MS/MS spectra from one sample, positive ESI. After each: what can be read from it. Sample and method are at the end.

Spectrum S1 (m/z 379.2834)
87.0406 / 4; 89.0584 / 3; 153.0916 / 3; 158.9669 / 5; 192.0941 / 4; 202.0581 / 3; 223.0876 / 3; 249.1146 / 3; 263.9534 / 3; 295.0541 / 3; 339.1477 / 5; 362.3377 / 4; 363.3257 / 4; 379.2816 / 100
Ion formula probably C21H40NaO4+. A better scan would help confirm this. RT = 446 s

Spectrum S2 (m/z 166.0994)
82.0257 / 3; 83.0604 / 3 "C4H7N2+ (C4H5NO lost)"; 84.0408 / 3; 124.0865 / 74 "C6H10N3+ (C2H2O lost)"; 125.0833 / 7; 140.0818 / 3; 149.0816 / 4; 151.0072 / 4; 166.0979 / 100 "precursor"
Likely formula C8H11N3O ([M+H]+, ion C8H12N3O+). Estimated probability 0.82. RT = 460 s.
Chance of each structure for C8H11N3O [M+H]+: N-(2,4-diaminophenyl)acetamide, CC(=O)Nc1ccc(N)cc1N: 6%; CC(=O)Nc1ccc(C)c(N)n1 (in silico): 5%; CC(=O)Nc1nc(N)ccc1C (in silico): 4%; CC(=O)Nc1cc(C)cc(N)n1 (in silico): 4%; something else: 81%

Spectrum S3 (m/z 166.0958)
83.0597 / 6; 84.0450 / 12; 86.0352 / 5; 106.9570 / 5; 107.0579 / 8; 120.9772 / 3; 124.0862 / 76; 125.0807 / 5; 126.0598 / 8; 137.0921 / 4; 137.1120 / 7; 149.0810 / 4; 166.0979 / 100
Precursor loses C2H2O to 124.0862. Fragments with one fitting formula: 84.0450 C4H6NO+. Possible markers: 84.0450 (glutamate or glutamine fragment). No formula scored well. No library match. RT = 438 s

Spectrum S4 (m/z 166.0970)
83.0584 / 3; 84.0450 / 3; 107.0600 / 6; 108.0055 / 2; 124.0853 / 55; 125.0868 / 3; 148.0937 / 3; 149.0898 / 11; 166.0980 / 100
Ion formula probably C8H12N3O+. A better scan would help confirm this. RT = 454 s

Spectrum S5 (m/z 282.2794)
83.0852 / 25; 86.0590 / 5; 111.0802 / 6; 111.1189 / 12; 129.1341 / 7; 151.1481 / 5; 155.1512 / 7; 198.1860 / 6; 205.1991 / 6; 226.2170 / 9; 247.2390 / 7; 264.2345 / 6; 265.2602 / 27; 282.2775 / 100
Ion formula probably C18H36NO+. RT = 425 s

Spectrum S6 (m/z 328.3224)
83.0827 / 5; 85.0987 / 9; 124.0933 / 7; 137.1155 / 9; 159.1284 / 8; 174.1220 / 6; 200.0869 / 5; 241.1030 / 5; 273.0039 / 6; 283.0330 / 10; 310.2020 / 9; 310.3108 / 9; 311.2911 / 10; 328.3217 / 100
Likely formula C20H41NO2 ([M+H]+, ion C20H42NO2+). RT = 439 s

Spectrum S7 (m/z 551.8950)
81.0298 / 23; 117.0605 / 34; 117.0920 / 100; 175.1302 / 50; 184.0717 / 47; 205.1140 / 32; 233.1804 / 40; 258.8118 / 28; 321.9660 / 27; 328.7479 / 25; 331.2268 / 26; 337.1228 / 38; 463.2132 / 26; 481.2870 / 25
Fragments with one fitting formula: 117.0920 C6H13O2+. No formula scored well. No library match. RT = 411 s

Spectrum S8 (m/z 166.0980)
107.0607 / 8 "C6H7N2+ (C2H5NO lost)"; 116.9712 / 4; 123.0908 / 11 "C7H11N2+ (HNCO lost)"; 124.0869 / 92 "C6H10N3+ (C2H2O lost)"; 125.0460 / 7; 125.0667 / 5; 133.0277 / 6; 148.0862 / 18 "C8H10N3+ (H2O lost)"; 149.0779 / 7; 150.0668 / 6 "C7H8N3O+ (CH4 lost)"; 151.0905 / 6; 166.0988 / 100 "precursor"
Likely formula C8H11N3O ([M+H]+, ion C8H12N3O+). Estimated probability 0.79. RT = 436 s.
Chance of each structure for C8H11N3O [M+H]+: N-(2,4-diaminophenyl)acetamide, CC(=O)Nc1ccc(N)cc1N: 6%; CC(=O)Nc1ccc(C)c(N)n1 (in silico): 5%; CC(=O)Nc1nc(N)ccc1C (in silico): 4%; CC(=O)Nc1cc(C)cc(N)n1 (in silico): 4%; something else: 81%

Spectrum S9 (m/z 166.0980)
84.0439 / 8 "C4H6NO+ (C4H6N2 lost)"; 87.0467 / 4; 107.0628 / 4; 121.0628 / 5; 124.0871 / 100 "C6H10N3+ (C2H2O lost)"; 125.0811 / 23; 126.0703 / 5; 146.8409 / 5; 148.0867 / 5 "C8H10N3+ (H2O lost)"; 153.0312 / 6; 166.0982 / 42 "precursor"
Likely formula C8H11N3O ([M+H]+, ion C8H12N3O+). Estimated probability 0.86. RT = 403 s.
Chance of each structure for C8H11N3O [M+H]+: N-(2,5-dimethylpyrimidin-4-yl)acetamide, CC(=O)Nc1nc(C)ncc1C (in silico): 9%; CC(=O)Nc1cnc(C)nc1C (in silico): 4%; CC(=O)Nc1nc(C)cnc1C (in silico): 4%; something else: 83%

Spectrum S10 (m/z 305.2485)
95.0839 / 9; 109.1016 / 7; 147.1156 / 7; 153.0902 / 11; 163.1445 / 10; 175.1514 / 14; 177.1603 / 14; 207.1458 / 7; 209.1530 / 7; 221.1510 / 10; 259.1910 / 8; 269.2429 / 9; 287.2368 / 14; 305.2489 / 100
The ion is C20H33O2+. RT = 427 s

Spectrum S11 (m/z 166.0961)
80.9477 / 1; 81.0435 / 3 "C4H5N2+ (C4H7NO lost)"; 83.0608 / 3 "C4H7N2+ (C4H5NO lost)"; 84.0451 / 3 "C4H6NO+ (C4H6N2 lost)"; 91.0606 / 2; 98.0389 / 2; 107.0590 / 5; 119.9757 / 2; 124.0864 / 52 "C6H10N3+ (C2H2O lost)"; 125.0721 / 4 "C6H9N2O+ (C2H3N lost)"; 125.0869 / 4; 148.0833 / 5; 166.0979 / 100 "precursor"
Likely formula C8H11N3O ([M+H]+, ion C8H12N3O+). Estimated probability 0.87. RT = 473 s.
Chance of each structure for C8H11N3O [M+H]+: N-(2,5-dimethylpyrimidin-4-yl)acetamide, CC(=O)Nc1nc(C)ncc1C (in silico): 9%; CC(=O)Nc1cnc(C)nc1C (in silico): 4%; CC(=O)Nc1nc(C)cnc1C (in silico): 4%; something else: 83%

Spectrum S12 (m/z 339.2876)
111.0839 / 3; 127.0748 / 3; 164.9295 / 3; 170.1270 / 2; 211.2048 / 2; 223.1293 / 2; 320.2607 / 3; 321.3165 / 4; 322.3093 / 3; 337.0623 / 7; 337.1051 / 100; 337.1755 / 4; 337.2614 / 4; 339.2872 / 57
Ion formula probably C21H39O3+. A better scan would help confirm this. RT = 445 s

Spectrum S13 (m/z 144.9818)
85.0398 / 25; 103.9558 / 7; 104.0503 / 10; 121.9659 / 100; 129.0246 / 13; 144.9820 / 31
Ion formula probably C2H7ClO3P+. Some main peaks are unassigned, so the spectrum may be mixed. RT = 471 s

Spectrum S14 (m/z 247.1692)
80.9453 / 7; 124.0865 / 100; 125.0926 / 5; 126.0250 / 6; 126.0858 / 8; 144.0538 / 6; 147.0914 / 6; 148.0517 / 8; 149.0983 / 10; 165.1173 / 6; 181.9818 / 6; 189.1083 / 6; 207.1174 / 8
Ion formula probably C16H23O2+. Some main peaks are unassigned, so the spectrum may be mixed. RT = 465 s

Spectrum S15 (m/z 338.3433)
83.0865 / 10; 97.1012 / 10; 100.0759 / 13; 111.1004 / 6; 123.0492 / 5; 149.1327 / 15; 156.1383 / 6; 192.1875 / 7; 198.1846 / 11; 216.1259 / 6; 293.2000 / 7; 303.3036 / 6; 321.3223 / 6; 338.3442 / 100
Ion formula probably C22H44NO+. RT = 494 s

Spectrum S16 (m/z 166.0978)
83.0613 / 4 "C4H7N2+ (C4H5NO lost)"; 84.0429 / 4; 109.0745 / 3; 113.0337 / 2; 124.0869 / 67 "C6H10N3+ (C2H2O lost)"; 125.0552 / 4; 125.0788 / 10; 131.0618 / 2; 140.0192 / 5; 148.0874 / 9 "C8H10N3+ (H2O lost)"; 150.0674 / 2; 166.0984 / 100 "precursor"
Likely formula C8H11N3O ([M+H]+, ion C8H12N3O+). Estimated probability 0.83. RT = 482 s.
Chance of each structure for C8H11N3O [M+H]+: N-(2,4-diaminophenyl)acetamide, CC(=O)Nc1ccc(N)cc1N: 6%; CC(=O)Nc1ccc(C)c(N)n1 (in silico): 5%; CC(=O)Nc1nc(N)ccc1C (in silico): 4%; CC(=O)Nc1cc(C)cc(N)n1 (in silico): 4%; something else: 81%

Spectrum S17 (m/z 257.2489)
81.0704 / 4 "C6H9+"; 83.0497 / 4 "C5H7O+"; 85.1005 / 15 "C6H13+"; 89.0595 / 14; 103.0743 / 8 "C5H11O2+"; 111.0798 / 6 "C7H11O+"; 117.0886 / 4; 121.1016 / 3 "C9H13+"; 135.1151 / 4; 153.1264 / 3; 177.1508 / 3; 187.1705 / 4 "C11H23O2+ (C5H10 lost)"; 219.1981 / 3; 257.2485 / 100 "precursor"
Likely Palmitic acid, CCCCCCCCCCCCCCCC(=O)O or a close isomer (C16H32O2, [M+H]+). Class: Fatty Acyls. Estimated probability 0.82. RT = 448 s.
Chance of each structure for C16H32O2 [M+H]+: Palmitic acid, CCCCCCCCCCCCCCCC(=O)O: 48%; Methyl pentadecanoate, CCCCCCCCCCCCCCC(=O)OC: 8%; something else: 44%

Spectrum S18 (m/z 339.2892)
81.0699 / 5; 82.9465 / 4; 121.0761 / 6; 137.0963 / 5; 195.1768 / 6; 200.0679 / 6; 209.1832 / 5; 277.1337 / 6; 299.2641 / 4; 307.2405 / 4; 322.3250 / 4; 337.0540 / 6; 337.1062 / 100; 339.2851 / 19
Ion formula probably C21H39O3+. A better scan would help confirm this. Some main peaks are unassigned, so the spectrum may be mixed. RT = 446 s

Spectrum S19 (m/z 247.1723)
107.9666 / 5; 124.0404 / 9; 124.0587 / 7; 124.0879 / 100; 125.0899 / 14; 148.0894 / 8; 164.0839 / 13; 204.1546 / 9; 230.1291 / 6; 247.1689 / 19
Ion formula probably C16H23O2+. Estimated probability 0.70. RT = 470 s

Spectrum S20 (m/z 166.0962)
80.9489 / 5; 81.0417 / 3; 84.0283 / 2; 84.0409 / 2; 107.0635 / 8; 108.0634 / 2; 120.0845 / 2; 123.0879 / 2; 124.0870 / 50 "C6H10N3+ (C2H2O lost)"; 125.0704 / 5 "C6H9N2O+ (C2H3N lost)"; 126.0605 / 2; 148.0878 / 2; 149.0749 / 2; 166.0982 / 100 "precursor"
Likely formula C8H11N3O ([M+H]+, ion C8H12N3O+). A better scan would help confirm this. Estimated probability 0.78. RT = 472 s.
Chance of each structure for C8H11N3O [M+H]+: N-(2,5-dimethylpyrimidin-4-yl)acetamide, CC(=O)Nc1nc(C)ncc1C (in silico): 7%; CC(=O)Nc1cnc(C)nc1C (in silico): 3%; CC(=O)Nc1nc(C)cnc1C (in silico): 3%; something else: 87%

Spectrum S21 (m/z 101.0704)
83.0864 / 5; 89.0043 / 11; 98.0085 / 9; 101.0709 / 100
Ion formula probably C4H9N2O+. A better scan would help confirm this. RT = 491 s

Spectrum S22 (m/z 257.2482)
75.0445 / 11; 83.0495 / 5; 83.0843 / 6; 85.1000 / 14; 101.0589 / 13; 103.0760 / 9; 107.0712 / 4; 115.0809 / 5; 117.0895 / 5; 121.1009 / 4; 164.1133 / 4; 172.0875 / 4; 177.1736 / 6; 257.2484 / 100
The ion is C16H33O2+. RT = 447 s

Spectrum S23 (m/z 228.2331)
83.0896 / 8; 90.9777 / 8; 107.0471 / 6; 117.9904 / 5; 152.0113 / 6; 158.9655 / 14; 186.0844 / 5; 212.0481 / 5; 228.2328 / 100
Ion formula probably C14H30NO+. A better scan would help confirm this. RT = 426 s

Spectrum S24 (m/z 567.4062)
133.1050 / 5; 135.1161 / 11 "C10H15+"; 145.0497 / 15 "C6H9O4+"; 145.1025 / 5 "C11H13+"; 173.1341 / 7; 177.1596 / 8; 187.1570 / 5; 189.1654 / 15 "C14H21+"; 201.1649 / 10 "C15H21+"; 217.1962 / 11 "C16H25+"; 423.3000 / 6; 423.3642 / 100 "C30H47O+"; 424.3672 / 35; 564.3827 / 6
Ion formula probably C36H55O5+. Estimated probability 0.88. RT = 415 s.
Chance of each structure for C36H56O6 [M+H-H2O]+: CC1=C(O)C(=O)CC(OC2CC(C)(C)CC3C4=CCC5C6(C)CCC(O)C(C)(CO)C6CCC5(C)C4(C)CCC23C)O1: 14%; something else: 86%

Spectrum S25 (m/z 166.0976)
102.9710 / 6; 120.0692 / 5; 124.0866 / 81 "C6H10N3+ (C2H2O lost)"; 125.0674 / 6; 125.0887 / 5; 125.9860 / 7; 126.0675 / 7 "C5H8N3O+ (C3H4 lost)"; 139.0942 / 5; 148.0820 / 8; 149.0911 / 9; 149.1104 / 11; 150.0665 / 8 "C7H8N3O+ (CH4 lost)"; 166.0982 / 100 "precursor"
Ion formula probably C8H12N3O+. Estimated probability 0.65. RT = 402 s

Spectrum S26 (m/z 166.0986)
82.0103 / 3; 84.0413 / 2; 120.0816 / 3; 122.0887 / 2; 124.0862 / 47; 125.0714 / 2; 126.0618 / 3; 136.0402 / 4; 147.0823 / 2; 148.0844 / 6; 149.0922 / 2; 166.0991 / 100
Fragments with one fitting formula: 120.0816 C8H10N+. Tentative formulas, best first: C8H12N3O+ (score 0.35, explains 43%). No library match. RT = 462 s

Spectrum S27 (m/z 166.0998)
83.0479 / 6; 83.0614 / 10 "C4H7N2+ (C4H5NO lost)"; 84.0434 / 12 "C4H6NO+ (C4H6N2 lost)"; 122.0720 / 3; 123.0865 / 5; 124.0867 / 100 "C6H10N3+ (C2H2O lost)"; 125.0682 / 3; 125.0909 / 6; 126.0766 / 4; 151.0151 / 5; 166.0973 / 55 "precursor"
Likely formula C8H11N3O ([M+H]+, ion C8H12N3O+). Estimated probability 0.81. RT = 448 s.
Chance of each structure for C8H11N3O [M+H]+: CC(=O)Nc1ccc(C)c(N)n1 (in silico): 8%; N-(2,4-diaminophenyl)acetamide, CC(=O)Nc1ccc(N)cc1N: 8%; CC(=O)Nc1nc(N)ccc1C (in silico): 4%; CC(=O)Nc1cc(C)cc(N)n1 (in silico): 4%; something else: 76%

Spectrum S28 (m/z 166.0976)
81.0455 / 5 "C4H5N2+ (C4H7NO lost)"; 102.9722 / 6; 121.0768 / 4 "C7H9N2+ (CH3NO lost)"; 122.0724 / 7; 124.0869 / 56 "C6H10N3+ (C2H2O lost)"; 125.0807 / 14; 126.0744 / 6; 148.0822 / 9; 166.0968 / 100 "precursor"
Likely formula C8H11N3O ([M+H]+, ion C8H12N3O+). Estimated probability 0.85. RT = 439 s.
Chance of each structure for C8H11N3O [M+H]+: N-(2,5-dimethylpyrimidin-4-yl)acetamide, CC(=O)Nc1nc(C)ncc1C (in silico): 9%; CC(=O)Nc1cnc(C)nc1C (in silico): 4%; CC(=O)Nc1nc(C)cnc1C (in silico): 4%; something else: 83%

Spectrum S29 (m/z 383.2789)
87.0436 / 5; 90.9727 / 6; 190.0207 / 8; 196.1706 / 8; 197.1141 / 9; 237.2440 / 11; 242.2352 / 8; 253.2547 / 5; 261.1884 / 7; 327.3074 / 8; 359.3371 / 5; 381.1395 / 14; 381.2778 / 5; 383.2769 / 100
Ion formula probably C22H39O5+. A better scan would help confirm this. RT = 434 s

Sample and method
Source: Homo sapiens
Mass spectrometer: impact
Time: day 12
Method: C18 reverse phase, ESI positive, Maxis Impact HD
Clinical group: healthy
Extract: ethanol-water (9:1)
Material: feces
Title: Malawi Legume Study
Keywords: Stool, metabolomics
